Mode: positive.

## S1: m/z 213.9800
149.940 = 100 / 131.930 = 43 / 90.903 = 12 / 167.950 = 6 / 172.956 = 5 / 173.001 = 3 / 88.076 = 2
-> Likely inorganic or metal-containing ion. Eluted at 7.0 min.

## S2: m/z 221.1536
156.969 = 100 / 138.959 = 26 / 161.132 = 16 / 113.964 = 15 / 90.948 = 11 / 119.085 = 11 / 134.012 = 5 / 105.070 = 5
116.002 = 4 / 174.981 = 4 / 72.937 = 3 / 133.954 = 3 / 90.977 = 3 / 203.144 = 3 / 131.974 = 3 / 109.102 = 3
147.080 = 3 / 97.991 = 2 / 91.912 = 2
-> Ion formula C14H21O2+; adduct and structure open. This scan alone may not settle the call. Much of the strong signal is not assigned to this ion. Eluted at 7.1 min.

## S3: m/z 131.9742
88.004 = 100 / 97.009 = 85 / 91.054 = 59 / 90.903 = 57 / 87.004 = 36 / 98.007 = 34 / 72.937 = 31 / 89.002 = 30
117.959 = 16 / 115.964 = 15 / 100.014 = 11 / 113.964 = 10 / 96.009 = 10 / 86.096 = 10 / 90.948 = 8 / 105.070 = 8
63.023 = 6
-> Precursor loses H2O to 113.964. Eluted at 7.1 min.

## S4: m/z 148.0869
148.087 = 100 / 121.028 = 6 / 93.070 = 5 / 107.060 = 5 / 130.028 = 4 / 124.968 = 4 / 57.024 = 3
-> Ion formula C8H10N3+; adduct and structure open. This scan alone may not settle the call. Eluted at 7.1 min.

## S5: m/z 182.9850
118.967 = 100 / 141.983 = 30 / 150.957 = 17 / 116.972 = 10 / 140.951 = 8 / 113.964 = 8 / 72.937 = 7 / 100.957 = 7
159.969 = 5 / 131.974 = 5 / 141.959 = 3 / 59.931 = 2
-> Likely inorganic or metal-containing ion. Eluted at 7.1 min.

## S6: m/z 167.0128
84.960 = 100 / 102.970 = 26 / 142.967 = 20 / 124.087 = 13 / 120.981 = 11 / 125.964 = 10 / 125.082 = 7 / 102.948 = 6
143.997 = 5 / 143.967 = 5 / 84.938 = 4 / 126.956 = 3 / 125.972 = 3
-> Likely inorganic or metal-containing ion. Eluted at 7.2 min.

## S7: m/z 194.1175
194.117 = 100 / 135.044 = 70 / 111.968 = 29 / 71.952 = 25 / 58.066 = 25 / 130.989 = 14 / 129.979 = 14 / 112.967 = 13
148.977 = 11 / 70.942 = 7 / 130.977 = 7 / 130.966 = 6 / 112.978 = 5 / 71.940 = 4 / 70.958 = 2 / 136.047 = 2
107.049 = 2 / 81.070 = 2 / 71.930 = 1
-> [M]+ of C11H16NO2; best candidate, uncertain: (4-carboxyphenyl)methyl-trimethylazanium, C[N+](C)(C)Cc1ccc(C(=O)O)cc1. Eluted at 7.2 min.

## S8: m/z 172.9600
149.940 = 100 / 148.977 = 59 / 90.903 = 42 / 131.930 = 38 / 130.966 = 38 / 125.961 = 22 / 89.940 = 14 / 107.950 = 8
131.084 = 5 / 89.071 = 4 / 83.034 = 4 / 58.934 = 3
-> Likely inorganic or metal-containing ion. Eluted at 7.2 min.

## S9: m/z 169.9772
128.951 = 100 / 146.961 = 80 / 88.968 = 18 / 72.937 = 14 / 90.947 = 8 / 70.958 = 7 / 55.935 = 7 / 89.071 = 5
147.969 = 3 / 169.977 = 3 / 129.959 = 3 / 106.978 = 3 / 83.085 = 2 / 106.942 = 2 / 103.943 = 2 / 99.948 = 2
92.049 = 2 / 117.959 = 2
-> Likely inorganic or metal-containing ion. Eluted at 7.2 min.

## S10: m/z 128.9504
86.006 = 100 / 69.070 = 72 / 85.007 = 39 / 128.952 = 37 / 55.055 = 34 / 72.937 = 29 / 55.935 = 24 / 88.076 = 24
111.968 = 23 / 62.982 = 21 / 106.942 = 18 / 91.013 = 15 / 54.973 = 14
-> Likely inorganic or metal-containing ion. This scan alone may not settle the call. Eluted at 7.3 min.

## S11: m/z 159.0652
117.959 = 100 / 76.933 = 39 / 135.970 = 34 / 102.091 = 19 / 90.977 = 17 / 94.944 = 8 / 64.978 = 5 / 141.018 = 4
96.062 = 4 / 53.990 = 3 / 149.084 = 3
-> Likely inorganic or metal-containing ion. Eluted at 7.3 min.

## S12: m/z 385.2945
129.054 = 100 = C6H9O3+ / 69.034 = 83 = C4H5O+ / 83.049 = 46 = C5H7O+ / 81.034 = 38 = C5H5O+ / 99.044 = 23 = C5H7O2+ / 111.044 = 22 = C6H7O2+ / 57.070 = 18 = C4H9+ / 385.295 = 16 = C22H41O5+ (precursor)
71.086 = 13 = C5H11+ / 95.085 = 12 = C7H11+ / 71.049 = 11 = C4H7O+ / 81.070 = 11 = C6H9+ / 85.101 = 10 = C6H13+ / 85.028 = 9 = C4H5O2+ / 55.055 = 9 = C4H7+ / 57.034 = 9 = C3H5O+
61.029 = 9 = C2H5O2+ / 109.101 = 8 = C8H13+ / 83.086 = 8 = C6H11+ / 239.237 = 7 = C16H31O+ / 97.101 = 4 / 67.054 = 3 / 69.070 = 3 / 80.948 = 3
123.116 = 2 / 73.029 = 2 / 368.703 = 2 / 130.057 = 2
-> Tentatively Span 40, CCCCCCCCCCCCCCCC(=O)OCC(O)C1OCC(O)C1O or a related isomer (C22H42O6, [M+H-H2O]+). Class: Fatty Acyls. Eluted at 7.3 min.
Candidates, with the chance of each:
- Span 40, CCCCCCCCCCCCCCCC(=O)OCC(O)C1OCC(O)C1O as [M+H-H2O]+ 0.64
- CCCCCCCCCCCCCCCC(=O)OC1COC2C(O)COC12 as [M+H]+ 0.18
- not listed 0.18

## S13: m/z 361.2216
129.018 = 100 = C5H5O4+ / 185.081 = 50 = C9H13O4+ / 133.064 = 13 = C9H9O+ / 189.127 = 9 = C13H17O+ / 207.229 = 7 / 174.025 = 6 / 83.984 = 5 / 55.910 = 5
60.906 = 5
-> [M+H]+ of C18H32O7, probably Tributyl citrate, CCCCOC(=O)CC(O)(CC(=O)OCCCC)C(=O)OCCCC. Class: Carboxylic acids and derivatives. Eluted at 7.3 min.
Candidates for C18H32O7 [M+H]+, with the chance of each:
- Tributyl citrate, CCCCOC(=O)CC(O)(CC(=O)OCCCC)C(=O)OCCCC 0.86
- tris(2-methylpropyl) 2-hydroxypropane-1,2,3-tricarboxylate, CC(C)COC(=O)CC(O)(CC(=O)OCC(C)C)C(=O)OCC(C)C 0.05
- not listed 0.09

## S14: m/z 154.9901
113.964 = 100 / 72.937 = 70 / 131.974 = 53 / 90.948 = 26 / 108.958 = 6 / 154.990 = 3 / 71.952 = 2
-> Likely inorganic or metal-containing ion. Eluted at 7.4 min.

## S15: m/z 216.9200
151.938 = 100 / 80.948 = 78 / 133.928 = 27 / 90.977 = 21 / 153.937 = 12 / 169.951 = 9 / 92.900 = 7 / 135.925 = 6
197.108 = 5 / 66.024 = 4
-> Likely inorganic or metal-containing ion. Eluted at 7.4 min.

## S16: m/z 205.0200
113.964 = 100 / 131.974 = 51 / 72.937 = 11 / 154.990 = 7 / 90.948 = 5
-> Likely inorganic or metal-containing ion. Eluted at 7.5 min.

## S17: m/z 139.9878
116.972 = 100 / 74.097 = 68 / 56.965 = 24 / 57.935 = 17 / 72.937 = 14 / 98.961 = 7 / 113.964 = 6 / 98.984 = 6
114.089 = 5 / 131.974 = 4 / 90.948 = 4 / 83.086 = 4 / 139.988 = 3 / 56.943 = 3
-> Likely inorganic or metal-containing ion. Eluted at 7.5 min.

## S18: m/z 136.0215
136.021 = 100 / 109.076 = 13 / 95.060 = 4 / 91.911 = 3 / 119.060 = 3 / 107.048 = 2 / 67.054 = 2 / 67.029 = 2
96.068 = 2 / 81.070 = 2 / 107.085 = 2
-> Likely inorganic or metal-containing ion. This scan alone may not settle the call. Eluted at 7.5 min.

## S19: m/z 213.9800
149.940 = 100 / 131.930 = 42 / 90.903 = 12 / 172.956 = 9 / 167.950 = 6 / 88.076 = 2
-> Likely inorganic or metal-containing ion. Eluted at 7.5 min.

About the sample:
Organism or sample type: Homo sapiens
Acquired on: Q Exactive
Material: blood plasma
Clinical group: sleep deprivation
Time: Visit2
Sampling clock time: 11:15
Method: C18 positive mode Q Exactive
Extract: methanol-water (4:1)
Data set: ONR Primary - Human-Plasma
Accession: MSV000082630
